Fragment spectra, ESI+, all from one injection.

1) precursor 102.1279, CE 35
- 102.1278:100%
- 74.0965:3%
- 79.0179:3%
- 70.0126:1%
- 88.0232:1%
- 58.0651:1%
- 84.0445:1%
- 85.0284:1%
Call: C6H16N+; most likely C6H15N as [M+H]+. No structure assigned. Elutes at 0.7 min.

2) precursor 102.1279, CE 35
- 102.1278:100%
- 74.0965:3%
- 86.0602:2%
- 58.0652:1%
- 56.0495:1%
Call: C6H16N+; most likely C6H15N as [M+H]+. No structure assigned. Class: Organonitrogen compounds. Estimated probability 0.80. Elutes at 0.8 min.
Peaks: m/z 58.0652 C3H8N+ (loss of C3H8); m/z 74.0965 C4H12N+ (loss of C2H4); m/z 102.1278 precursor
Ranked candidates for C6H15N [M+H]+: Triethylamine, CCN(CC)CC 0.41; hexylamine, CCCCCCN 0.15; methanidyl(pentan-2-yl)azanium, [CH2-][NH2+]C(C)CCC 0.06; something else 0.38

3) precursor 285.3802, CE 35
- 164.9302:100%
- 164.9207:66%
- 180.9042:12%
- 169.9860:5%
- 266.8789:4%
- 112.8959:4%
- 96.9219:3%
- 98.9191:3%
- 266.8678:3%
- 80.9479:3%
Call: Reads as inorganic or metal-containing ion. Estimated probability 0.80. Elutes at 0.8 min.

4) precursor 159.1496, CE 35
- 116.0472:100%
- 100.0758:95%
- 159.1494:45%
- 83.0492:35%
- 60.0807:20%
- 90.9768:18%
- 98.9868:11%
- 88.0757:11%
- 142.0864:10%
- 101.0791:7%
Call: Ion formula probably C8H19N2O+. This spectrum alone may not be enough to confirm it. Estimated probability 0.84. Elutes at 0.8 min.
Peaks: m/z 60.0807 C3H10N+ (loss of C5H9NO); m/z 83.0492 C5H7O+ (loss of C3H12N2); m/z 88.0757 C4H10NO+ (loss of C4H9N); m/z 100.0758 C5H10NO+ (loss of C3H9N); m/z 159.1494 precursor
Ranked candidates for C8H19N2O [M]+: (5-amino-5-oxopentyl)-trimethylazanium, C[N+](C)(C)CCCCC(N)=O 0.12; CC(CC(N)=O)C[N+](C)(C)C (in silico) 0.11; (5-amino-5-oxopentan-2-yl)-trimethylazanium, CC(CCC(N)=O)[N+](C)(C)C 0.06; something else 0.71

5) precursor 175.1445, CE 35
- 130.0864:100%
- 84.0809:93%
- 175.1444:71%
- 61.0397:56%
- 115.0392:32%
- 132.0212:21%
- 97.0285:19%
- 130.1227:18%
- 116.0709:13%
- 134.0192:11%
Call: C8H19N2O2+; most likely C8H18N2O2 as [M+H]+. No structure assigned. Class: Carboxylic acids and derivatives. Estimated probability 0.78. The spectrum may be mixed. Elutes at 0.8 min.
Peaks: m/z 84.0809 C5H10N+ (loss of C3H9NO2); m/z 116.0709 C5H10NO2+ (loss of C3H9N); m/z 130.0864 C6H12NO2+ (loss of C2H7N); m/z 130.1227 C7H16NO+ (loss of CH3NO); m/z 175.1444 precursor

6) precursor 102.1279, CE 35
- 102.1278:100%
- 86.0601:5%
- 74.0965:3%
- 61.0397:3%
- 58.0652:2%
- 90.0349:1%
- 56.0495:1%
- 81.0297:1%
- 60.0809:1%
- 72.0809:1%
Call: C6H16N+; most likely C6H15N as [M+H]+. No structure assigned. Elutes at 0.8 min.

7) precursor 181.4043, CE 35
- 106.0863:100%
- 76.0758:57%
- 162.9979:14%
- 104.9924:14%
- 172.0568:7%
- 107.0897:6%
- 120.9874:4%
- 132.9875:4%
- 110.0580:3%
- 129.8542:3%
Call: Formula: undetermined. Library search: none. Elutes at 0.8 min.

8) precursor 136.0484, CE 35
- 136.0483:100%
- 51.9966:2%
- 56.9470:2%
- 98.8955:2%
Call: Composition C4H7N3NaO+; not identified further. This ion alone may not settle the call. Elutes at 0.8 min.

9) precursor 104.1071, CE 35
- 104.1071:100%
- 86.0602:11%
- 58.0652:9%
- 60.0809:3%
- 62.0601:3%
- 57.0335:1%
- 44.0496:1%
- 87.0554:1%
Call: Composition C5H14NO+; not identified further. Class: Organonitrogen compounds. Estimated probability 1.00. Elutes at 0.8 min.
Peaks: m/z 44.0496 C2H6N+ (loss of C3H8O); m/z 57.0335 C3H5O+ (loss of C2H9N); m/z 58.0652 C3H8N+ (loss of C2H6O); m/z 60.0809 C3H10N+ (loss of C2H4O); m/z 62.0601 C2H8NO+ (loss of C3H6); m/z 104.1071 precursor

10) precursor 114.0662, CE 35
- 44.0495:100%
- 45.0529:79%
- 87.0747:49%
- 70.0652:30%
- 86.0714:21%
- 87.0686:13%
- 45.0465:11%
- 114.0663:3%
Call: Composition C4H8N3O+; not identified further. May be an in-source fragment. Some main peaks are unassigned, so the spectrum may be mixed. Elutes at 0.8 min.

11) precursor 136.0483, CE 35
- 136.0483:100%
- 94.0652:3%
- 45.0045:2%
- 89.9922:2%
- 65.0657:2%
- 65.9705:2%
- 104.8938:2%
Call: Composition C4H7N3NaO+; not identified further. This ion alone may not settle the call. Elutes at 0.8 min.

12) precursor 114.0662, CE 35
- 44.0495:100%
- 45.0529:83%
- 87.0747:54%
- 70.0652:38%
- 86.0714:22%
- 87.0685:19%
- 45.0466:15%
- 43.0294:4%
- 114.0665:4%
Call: Composition C4H8N3O+; not identified further. May be an in-source fragment. Some main peaks are unassigned, so the spectrum may be mixed. Elutes at 0.8 min.

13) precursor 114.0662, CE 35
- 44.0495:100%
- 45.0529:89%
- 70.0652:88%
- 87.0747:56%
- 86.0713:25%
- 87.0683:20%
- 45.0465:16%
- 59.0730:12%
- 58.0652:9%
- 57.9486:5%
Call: Composition C4H8N3O+; not identified further. May be an in-source fragment. Elutes at 0.9 min.

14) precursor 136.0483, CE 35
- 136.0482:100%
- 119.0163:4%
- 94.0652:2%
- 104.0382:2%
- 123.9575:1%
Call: Composition C4H7N3NaO+; not identified further. This ion alone may not settle the call. Elutes at 0.9 min.

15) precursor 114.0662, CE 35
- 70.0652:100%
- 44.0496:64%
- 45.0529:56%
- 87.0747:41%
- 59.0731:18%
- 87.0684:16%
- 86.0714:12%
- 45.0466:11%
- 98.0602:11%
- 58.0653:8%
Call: Composition C4H8N3O+; not identified further. May be an in-source fragment. Elutes at 0.9 min.

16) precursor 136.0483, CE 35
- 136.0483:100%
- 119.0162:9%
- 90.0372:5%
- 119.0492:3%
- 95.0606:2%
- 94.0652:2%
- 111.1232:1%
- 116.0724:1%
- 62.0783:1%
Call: Composition C4H7N3NaO+; not identified further. This ion alone may not settle the call. Elutes at 0.9 min.

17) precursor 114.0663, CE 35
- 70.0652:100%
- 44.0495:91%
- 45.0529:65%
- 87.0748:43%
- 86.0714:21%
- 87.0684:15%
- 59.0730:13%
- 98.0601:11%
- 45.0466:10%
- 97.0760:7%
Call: Composition C4H8N3O+; not identified further. May be an in-source fragment. Elutes at 0.9 min.

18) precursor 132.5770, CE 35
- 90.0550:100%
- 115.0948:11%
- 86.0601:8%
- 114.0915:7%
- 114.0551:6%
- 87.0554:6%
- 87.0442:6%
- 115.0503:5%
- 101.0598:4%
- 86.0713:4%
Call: Formula: undetermined. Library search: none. Elutes at 0.9 min.

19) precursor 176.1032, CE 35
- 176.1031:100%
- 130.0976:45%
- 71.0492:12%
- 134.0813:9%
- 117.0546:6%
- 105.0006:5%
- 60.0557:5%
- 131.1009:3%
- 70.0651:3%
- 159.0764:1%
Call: [M+H]+ of C6H13N3O3; best candidate, uncertain: 5-Guanidino-2-hydroxypentanoic acid, N=C(N)NCCCC(O)C(=O)O. Estimated probability 0.60. Elutes at 0.9 min.
Peaks: m/z 70.0651 C4H8N+ (loss of C2H6N2O3); m/z 71.0492 C4H7O+ (loss of C2H7N3O2); m/z 117.0546 C5H9O3+ (loss of CH5N3); m/z 130.0976 C5H12N3O+ (loss of CH2O2); m/z 134.0813 C5H12NO3+ (loss of CH2N2); m/z 176.1031 precursor
Ranked candidates for C6H13N3O3 [M+H]+: 5-Guanidino-2-hydroxypentanoic acid, N=C(N)NCCCC(O)C(=O)O 0.60; something else 0.40

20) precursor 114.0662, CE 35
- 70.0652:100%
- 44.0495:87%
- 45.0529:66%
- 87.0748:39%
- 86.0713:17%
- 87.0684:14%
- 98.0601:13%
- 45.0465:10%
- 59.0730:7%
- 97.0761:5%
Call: Composition C4H8N3O+; not identified further. May be an in-source fragment. Elutes at 0.9 min.

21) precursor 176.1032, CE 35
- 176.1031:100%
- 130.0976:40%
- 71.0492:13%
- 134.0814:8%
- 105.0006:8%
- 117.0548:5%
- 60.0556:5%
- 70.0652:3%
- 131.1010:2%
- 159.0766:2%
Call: [M+H]+ of C6H13N3O3; best candidate, uncertain: 5-Guanidino-2-hydroxypentanoic acid, N=C(N)NCCCC(O)C(=O)O. Estimated probability 0.53. Elutes at 0.9 min.
Peaks: m/z 70.0652 C4H8N+ (loss of C2H6N2O3); m/z 71.0492 C4H7O+ (loss of C2H7N3O2); m/z 117.0548 C5H9O3+ (loss of CH5N3); m/z 130.0976 C5H12N3O+ (loss of CH2O2); m/z 134.0814 C5H12NO3+ (loss of CH2N2); m/z 159.0766 C6H11N2O3+ (loss of NH3); m/z 176.1031 precursor
Ranked candidates for C6H13N3O3 [M+H]+: 5-Guanidino-2-hydroxypentanoic acid, N=C(N)NCCCC(O)C(=O)O 0.53; 4-(diaminomethylideneamino)-2-hydroxypentanoic acid, CC(CC(O)C(=O)O)N=C(N)N 0.04; something else 0.43

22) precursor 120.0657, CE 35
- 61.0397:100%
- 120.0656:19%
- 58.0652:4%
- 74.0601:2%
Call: Ion formula probably C4H10NO3+. Some main peaks are unassigned, so the spectrum may be mixed. Elutes at 0.9 min.

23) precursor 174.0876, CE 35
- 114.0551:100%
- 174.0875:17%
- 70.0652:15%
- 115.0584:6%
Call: [M+H]+ of C6H11N3O3; best candidate, uncertain: 2-oxoarginine, N=C(N)NCCCC(=O)C(=O)O. Class: Carboxylic acids and derivatives. Estimated probability 0.69. Elutes at 0.9 min.
Peaks: m/z 70.0652 C4H8N+ (loss of C2H4N2O3); m/z 114.0551 C5H8NO2+ (loss of CH4N2O); m/z 174.0875 precursor
Ranked candidates for C6H11N3O3 [M+H]+: 2-oxoarginine, N=C(N)NCCCC(=O)C(=O)O 0.69; something else 0.31

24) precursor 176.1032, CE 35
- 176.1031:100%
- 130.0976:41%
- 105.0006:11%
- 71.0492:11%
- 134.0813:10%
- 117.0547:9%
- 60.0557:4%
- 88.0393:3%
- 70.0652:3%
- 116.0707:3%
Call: [M+H]+ of C6H13N3O3; best candidate, uncertain: 5-Guanidino-2-hydroxypentanoic acid, N=C(N)NCCCC(O)C(=O)O. Estimated probability 0.53. Elutes at 0.9 min.
Peaks: m/z 70.0652 C4H8N+ (loss of C2H6N2O3); m/z 71.0492 C4H7O+ (loss of C2H7N3O2); m/z 88.0393 C3H6NO2+ (loss of C3H8N2O); m/z 116.0707 C5H10NO2+ (loss of CH4N2O); m/z 117.0547 C5H9O3+ (loss of CH5N3); m/z 130.0976 C5H12N3O+ (loss of CH2O2); m/z 134.0813 C5H12NO3+ (loss of CH2N2); m/z 176.1031 precursor
Ranked candidates for C6H13N3O3 [M+H]+: 5-Guanidino-2-hydroxypentanoic acid, N=C(N)NCCCC(O)C(=O)O 0.53; 4-(diaminomethylideneamino)-2-hydroxypentanoic acid, CC(CC(O)C(=O)O)N=C(N)N 0.04; something else 0.43

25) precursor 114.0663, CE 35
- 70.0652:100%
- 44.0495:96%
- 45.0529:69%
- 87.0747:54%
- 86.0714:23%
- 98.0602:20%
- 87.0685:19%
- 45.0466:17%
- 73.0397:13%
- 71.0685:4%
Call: Composition C4H8N3O+; not identified further. May be an in-source fragment. Elutes at 0.9 min.

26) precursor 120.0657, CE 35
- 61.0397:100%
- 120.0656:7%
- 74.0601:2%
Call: Ion formula probably C4H10NO3+. Some main peaks are unassigned, so the spectrum may be mixed. Elutes at 0.9 min.

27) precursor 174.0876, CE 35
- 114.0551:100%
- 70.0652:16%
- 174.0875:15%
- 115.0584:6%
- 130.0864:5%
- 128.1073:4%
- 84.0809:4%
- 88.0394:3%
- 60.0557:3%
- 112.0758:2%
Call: [M+H]+ of C6H11N3O3; best candidate, uncertain: 2-oxoarginine, N=C(N)NCCCC(=O)C(=O)O. Class: Carboxylic acids and derivatives. Estimated probability 0.67. Elutes at 1.0 min.
Peaks: m/z 70.0652 C4H8N+ (loss of C2H4N2O3); m/z 114.0551 C5H8NO2+ (loss of CH4N2O); m/z 174.0875 precursor
Ranked candidates for C6H11N3O3 [M+H]+: 2-oxoarginine, N=C(N)NCCCC(=O)C(=O)O 0.67; something else 0.33

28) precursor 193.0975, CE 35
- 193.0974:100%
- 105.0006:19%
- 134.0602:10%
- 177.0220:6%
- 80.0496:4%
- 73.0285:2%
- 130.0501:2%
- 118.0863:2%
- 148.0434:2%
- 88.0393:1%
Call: Composition C10H13N2O2+; not identified further. Elutes at 1.0 min.

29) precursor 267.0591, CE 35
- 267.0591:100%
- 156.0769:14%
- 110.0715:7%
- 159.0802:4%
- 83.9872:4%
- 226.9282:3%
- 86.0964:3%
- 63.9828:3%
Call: Formula: undetermined. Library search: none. Elutes at 1.0 min.

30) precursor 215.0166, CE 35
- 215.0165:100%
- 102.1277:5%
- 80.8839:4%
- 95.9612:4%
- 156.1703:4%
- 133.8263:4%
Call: Ion formula probably C6H8NaO7+. This scan alone may not settle the call. Elutes at 1.0 min.

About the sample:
MS platform: Thermo Orbitrap Exploris 480
Run type: pooled QC
Sample: chromatography: Reversed phase; ACQUITY UPLC HSS C18 (100 x 2.1mm,1.8um); sample source: Solvent Mixture; material: Urine
Project: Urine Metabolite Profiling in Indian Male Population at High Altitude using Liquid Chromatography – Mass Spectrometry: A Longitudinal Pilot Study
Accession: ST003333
